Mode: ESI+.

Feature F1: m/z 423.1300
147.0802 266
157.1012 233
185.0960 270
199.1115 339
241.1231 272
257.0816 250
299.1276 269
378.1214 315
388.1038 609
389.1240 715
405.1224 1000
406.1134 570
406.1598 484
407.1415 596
Low-mass fragments fit 157.1012 C12H13+. No confident formula. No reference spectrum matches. RT = 3.0 min

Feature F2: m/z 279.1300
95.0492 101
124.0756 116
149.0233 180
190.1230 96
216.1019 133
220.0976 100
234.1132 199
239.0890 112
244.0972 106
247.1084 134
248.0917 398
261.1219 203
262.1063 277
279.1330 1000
Probably not a sample metabolite as such: calcium adduct ion, CaC11H27O3S+. (p = 0.53). RT = 3.0 min

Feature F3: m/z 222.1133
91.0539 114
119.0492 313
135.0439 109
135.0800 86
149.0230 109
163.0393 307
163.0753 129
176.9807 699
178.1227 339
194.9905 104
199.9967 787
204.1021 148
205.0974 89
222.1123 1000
Ion formula probably C12H16NO3+. A better scan would help confirm this. RT = 3.0 min

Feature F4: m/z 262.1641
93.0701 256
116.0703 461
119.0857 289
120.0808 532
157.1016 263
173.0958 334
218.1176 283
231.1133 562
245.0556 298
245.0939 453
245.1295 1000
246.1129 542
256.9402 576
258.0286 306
Low-mass fragments fit 157.1016 C12H13+, 120.0808 C8H10N+, 119.0857 C9H11+, 116.0703 C5H10NO2+, 93.0701 C7H9+. No confident formula. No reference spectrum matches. RT = 3.0 min

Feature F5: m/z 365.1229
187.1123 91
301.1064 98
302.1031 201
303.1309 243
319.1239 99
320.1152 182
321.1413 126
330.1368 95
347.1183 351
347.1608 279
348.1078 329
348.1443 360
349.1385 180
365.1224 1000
Mass differences fit CH2O2 + H2O to 301.1064. No confident formula. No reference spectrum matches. RT = 3.0 min

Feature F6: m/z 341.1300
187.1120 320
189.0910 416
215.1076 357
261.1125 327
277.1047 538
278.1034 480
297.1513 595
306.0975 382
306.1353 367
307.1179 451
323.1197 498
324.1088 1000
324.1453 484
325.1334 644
Mass differences fit H2O to 323.1197. No confident formula. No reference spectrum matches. RT = 3.0 min

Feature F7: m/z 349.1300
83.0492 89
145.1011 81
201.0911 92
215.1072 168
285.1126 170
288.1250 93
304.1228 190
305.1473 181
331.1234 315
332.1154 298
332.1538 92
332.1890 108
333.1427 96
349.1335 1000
Ion formula probably C18H21O7+. May be an in-source fragment. (p = 0.50). RT = 3.0 min.
Assigned peaks: 83.0492 C5H7O+ | 145.1011 C11H13+ | 201.0911 C13H13O2+ | 215.1072 C14H15O2+ | 285.1126 C17H17O4+ loss of CH2O2 + H2O

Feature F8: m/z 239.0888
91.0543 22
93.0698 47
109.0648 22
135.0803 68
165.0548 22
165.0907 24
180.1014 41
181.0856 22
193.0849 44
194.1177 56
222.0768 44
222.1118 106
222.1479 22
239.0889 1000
Ion C10H16NaO5+, likely [M+Na]+ of C10H16O5; structure open. Another ion of the same compound would help confirm this. (p = 0.87). RT = 3.0 min.
Assigned peaks: 91.0543 C7H7+ | 93.0698 C7H9+ | 109.0648 C7H9O+ | 135.0803 C9H11O+ | 165.0548 C9H9O3+ loss of CH7NaO2 | 165.0907 C10H13O2+ loss of H3NaO3 | 181.0856 C10H13O3+ loss of H3NaO2 | 193.0849 C9H14NaO3+ loss of CH2O2 | 239.0889 C10H16NaO5+ (precursor)

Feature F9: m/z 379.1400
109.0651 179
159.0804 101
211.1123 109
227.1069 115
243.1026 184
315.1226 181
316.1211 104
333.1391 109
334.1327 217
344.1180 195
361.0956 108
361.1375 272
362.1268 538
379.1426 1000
Mass differences fit CH2O2 + H2O to 315.1226. No confident formula. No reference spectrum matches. RT = 3.0 min

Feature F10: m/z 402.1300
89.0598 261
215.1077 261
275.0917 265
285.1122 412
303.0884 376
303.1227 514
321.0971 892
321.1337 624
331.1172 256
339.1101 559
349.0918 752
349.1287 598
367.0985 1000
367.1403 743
Low-mass fragments fit 89.0598 C4H9O2+. No confident formula. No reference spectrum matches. RT = 3.0 min

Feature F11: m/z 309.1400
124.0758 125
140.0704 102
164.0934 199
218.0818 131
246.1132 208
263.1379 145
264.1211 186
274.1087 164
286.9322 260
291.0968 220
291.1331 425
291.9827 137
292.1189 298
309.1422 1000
Probably not a sample metabolite as such: calcium adduct ion, CaC12H29O4S+. (p = 0.63). RT = 3.0 min

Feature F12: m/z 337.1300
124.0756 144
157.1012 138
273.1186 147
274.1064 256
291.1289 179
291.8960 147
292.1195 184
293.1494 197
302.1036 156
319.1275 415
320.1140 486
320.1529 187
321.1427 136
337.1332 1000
Reads as metal adduct ion. (p = 0.65). RT = 3.1 min

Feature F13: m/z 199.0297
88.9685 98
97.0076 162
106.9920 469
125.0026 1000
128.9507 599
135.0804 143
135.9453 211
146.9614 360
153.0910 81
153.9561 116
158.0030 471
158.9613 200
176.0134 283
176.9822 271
Reads as inorganic or metal-containing ion. A better scan would help confirm this. (p = 0.78). RT = 3.1 min

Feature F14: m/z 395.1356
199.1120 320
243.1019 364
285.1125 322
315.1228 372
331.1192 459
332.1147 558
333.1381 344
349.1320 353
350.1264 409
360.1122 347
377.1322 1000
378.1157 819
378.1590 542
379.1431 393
Mass differences fit CH2O2 to 349.1320, CH2O2 + H2O to 331.1192. No confident formula. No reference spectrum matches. RT = 3.1 min

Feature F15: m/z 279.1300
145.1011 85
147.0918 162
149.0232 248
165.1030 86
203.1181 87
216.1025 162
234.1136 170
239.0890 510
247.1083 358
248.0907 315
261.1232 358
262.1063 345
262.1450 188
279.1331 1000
No confident formula. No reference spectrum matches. RT = 3.1 min

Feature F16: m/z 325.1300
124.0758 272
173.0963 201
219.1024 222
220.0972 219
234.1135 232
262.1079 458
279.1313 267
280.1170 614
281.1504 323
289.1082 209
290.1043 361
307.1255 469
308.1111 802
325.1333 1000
Probably not a sample metabolite as such: calcium adduct ion, CaC13H26O5Na+. (p = 0.71). RT = 3.1 min

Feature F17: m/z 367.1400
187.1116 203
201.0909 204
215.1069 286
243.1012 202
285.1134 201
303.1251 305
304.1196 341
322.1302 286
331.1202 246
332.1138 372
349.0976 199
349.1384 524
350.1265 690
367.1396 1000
Reads as metal adduct ion. (p = 0.52). RT = 3.1 min

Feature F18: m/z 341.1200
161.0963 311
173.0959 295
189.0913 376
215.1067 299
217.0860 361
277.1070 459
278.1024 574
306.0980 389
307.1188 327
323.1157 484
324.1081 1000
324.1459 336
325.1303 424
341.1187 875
No confident formula. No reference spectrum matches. RT = 3.1 min

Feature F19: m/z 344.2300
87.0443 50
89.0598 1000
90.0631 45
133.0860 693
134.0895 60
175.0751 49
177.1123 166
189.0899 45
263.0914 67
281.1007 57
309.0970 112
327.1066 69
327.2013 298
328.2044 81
[M+NH4]+ of C14H30O8; probably heptaethylene glycol, OCCOCCOCCOCCOCCOCCOCCO or a near isomer. (p = 0.88). RT = 3.1 min.
Ranked candidates for C14H30O8 [M+NH4]+: 0.14 heptaethylene glycol, OCCOCCOCCOCCOCCOCCOCCO | 0.86 other
Assigned peaks: 87.0443 C4H7O2+ | 89.0598 C4H9O2+ | 133.0860 C6H13O3+ | 175.0751 C11H11O2+ | 177.1123 C8H17O4+ | 189.0899 C12H13O2+ | 327.2013 C14H31O8+ loss of NH3

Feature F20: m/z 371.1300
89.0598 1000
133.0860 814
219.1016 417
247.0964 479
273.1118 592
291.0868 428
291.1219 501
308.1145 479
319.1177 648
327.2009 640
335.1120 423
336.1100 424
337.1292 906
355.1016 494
Low-mass fragments fit 89.0598 C4H9O2+. No confident formula. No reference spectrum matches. RT = 3.1 min

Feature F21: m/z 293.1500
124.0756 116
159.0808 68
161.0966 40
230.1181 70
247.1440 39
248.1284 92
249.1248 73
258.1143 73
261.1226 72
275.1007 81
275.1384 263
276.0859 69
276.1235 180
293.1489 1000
Ion formula probably C15H21N2O4+. (p = 0.76). RT = 3.1 min.
Assigned peaks: 124.0756 C7H10NO+ | 159.0808 C11H11O+ | 161.0966 C11H13O+ | 230.1181 C14H16NO2+ loss of CH5NO2 | 247.1440 C14H19N2O2+ loss of CH2O2 | 248.1284 C14H18NO3+ loss of CH3NO | 249.1248 C13H17N2O3+ loss of C2H4O | 258.1143 C15H16NO3+ loss of H2O + NH3 | 261.1226 C14H17N2O3+ loss of CH4O | 275.1384 C15H19N2O3+ loss of H2O | 276.1235 C15H18NO4+ loss of NH3 | 293.1489 C15H21N2O4+ (precursor)

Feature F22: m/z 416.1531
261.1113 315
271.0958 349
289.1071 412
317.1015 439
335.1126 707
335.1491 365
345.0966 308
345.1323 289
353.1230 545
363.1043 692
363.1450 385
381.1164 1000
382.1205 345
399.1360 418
Ion C18H26NO10+, likely [M+NH4]+ of C18H22O10; structure open. A better scan would help confirm this. (p = 0.89). RT = 3.2 min.
Assigned peaks: 261.1113 C15H17O4+ | 271.0958 C16H15O4+ | 289.1071 C16H17O5+ | 317.1015 C17H17O6+ loss of CH9NO4 | 335.1126 C17H19O7+ loss of CH7NO3 | 345.0966 C18H17O7+ loss of H9NO3 | 353.1230 C17H21O8+ loss of CH5NO2 | 381.1164 C18H21O9+ loss of H2O + NH3

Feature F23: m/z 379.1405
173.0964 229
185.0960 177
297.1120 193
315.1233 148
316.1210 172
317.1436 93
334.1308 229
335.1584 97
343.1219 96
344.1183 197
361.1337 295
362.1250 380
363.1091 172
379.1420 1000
Mass differences fit CH2O2 + H2O to 315.1233. No confident formula. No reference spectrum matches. RT = 3.2 min

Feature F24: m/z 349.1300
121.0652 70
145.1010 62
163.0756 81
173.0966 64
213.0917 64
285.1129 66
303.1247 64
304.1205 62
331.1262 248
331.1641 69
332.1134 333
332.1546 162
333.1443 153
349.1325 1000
Ion formula probably C18H21O7+. This spectrum alone may not be enough to confirm it. RT = 3.2 min

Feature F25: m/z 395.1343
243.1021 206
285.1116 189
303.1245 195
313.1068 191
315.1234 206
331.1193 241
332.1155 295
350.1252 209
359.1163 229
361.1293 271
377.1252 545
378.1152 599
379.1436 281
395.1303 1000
Mass differences fit H2O to 377.1252, CH2O2 + H2O to 331.1193. No confident formula. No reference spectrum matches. RT = 3.2 min

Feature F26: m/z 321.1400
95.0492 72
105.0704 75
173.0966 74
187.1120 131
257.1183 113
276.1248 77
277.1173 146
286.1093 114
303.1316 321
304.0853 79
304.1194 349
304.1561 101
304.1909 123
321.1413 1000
Low-mass fragments fit 105.0704 C8H9+. No confident formula. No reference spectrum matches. RT = 3.2 min

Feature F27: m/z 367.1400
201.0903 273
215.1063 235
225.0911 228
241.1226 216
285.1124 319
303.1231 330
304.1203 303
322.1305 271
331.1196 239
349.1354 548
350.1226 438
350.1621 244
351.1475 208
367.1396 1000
Mass differences fit 2 H2O to 331.1196, CH2O2 + H2O to 303.1231. No confident formula. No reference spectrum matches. RT = 3.2 min

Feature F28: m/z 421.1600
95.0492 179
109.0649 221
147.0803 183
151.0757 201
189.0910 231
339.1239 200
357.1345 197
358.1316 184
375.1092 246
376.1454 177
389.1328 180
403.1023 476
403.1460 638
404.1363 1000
Mass differences fit CH4O to 389.1328. No confident formula. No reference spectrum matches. RT = 3.2 min

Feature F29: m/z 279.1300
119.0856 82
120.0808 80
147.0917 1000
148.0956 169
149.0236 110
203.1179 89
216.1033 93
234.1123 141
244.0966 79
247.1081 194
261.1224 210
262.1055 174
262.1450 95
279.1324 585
Low-mass fragments fit 120.0808 C8H10N+, 119.0856 C9H11+. Candidate ion formulas, none certain: C9H19N4O6+, score 0.17; C12H20N2NaO4+, score 0.16. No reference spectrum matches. RT = 3.3 min

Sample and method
Source given for the study: environmental samples
Acquired on: Q Exactive
Preparation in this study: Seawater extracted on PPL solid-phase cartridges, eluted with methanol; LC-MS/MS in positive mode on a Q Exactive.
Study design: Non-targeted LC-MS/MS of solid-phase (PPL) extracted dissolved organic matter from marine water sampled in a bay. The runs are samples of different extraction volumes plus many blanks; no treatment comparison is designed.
Material: seawater dissolved organic matter
Extract: PPL solid-phase extraction
Method: positive mode
Study: Marine DOM Hawaii K-Bay Survey
MassIVE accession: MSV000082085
